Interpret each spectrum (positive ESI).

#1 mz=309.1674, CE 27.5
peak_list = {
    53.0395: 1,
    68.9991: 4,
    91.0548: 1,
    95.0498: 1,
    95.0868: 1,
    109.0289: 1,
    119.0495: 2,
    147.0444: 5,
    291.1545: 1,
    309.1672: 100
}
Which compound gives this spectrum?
Small ions: 109.0289 C6H5O2+, 95.0498 C6H7O+, 91.0548 C7H7+.

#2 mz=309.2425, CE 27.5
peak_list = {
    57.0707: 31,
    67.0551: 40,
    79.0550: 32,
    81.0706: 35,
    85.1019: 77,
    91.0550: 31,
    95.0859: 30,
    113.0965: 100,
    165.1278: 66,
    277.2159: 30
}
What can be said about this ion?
Ion formula probably C19H33O3+. The call may need more than this one scan. Confidence 0.76.
Annotated peaks: 57.0707 C4H9+; 67.0551 C5H7+; 79.0550 C6H7+; 81.0706 C6H9+; 85.1019 C6H13+; 91.0550 C7H7+; 95.0859 C7H11+; 113.0965 C7H13O+; 165.1278 C11H17O+; 277.2159 C18H29O2+ (loss of CH4O)

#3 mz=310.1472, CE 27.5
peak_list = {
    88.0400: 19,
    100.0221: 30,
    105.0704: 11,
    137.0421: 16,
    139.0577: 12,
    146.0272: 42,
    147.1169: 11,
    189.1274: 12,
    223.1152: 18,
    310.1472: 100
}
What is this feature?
C16H24NO3S+; most likely C16H23NO3S as [M+H]+. No structure assigned. Confidence 0.84.
Annotated peaks: 88.0400 C3H6NO2+; 100.0221 C4H6NS+; 105.0704 C8H9+; 137.0421 C8H9S+; 139.0577 C8H11S+; 146.0272 C5H8NO2S+; 147.1169 C11H15+; 189.1274 C13H17O+; 223.1152 C13H19OS+ (loss of C3H5NO2); 310.1472 precursor

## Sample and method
Study organism: Persicaria chinensis
Mass spectrometer: Q Exactive
Data set: Reference metabolome of Persicaria chinensis, several tissues, redundant spectra removed
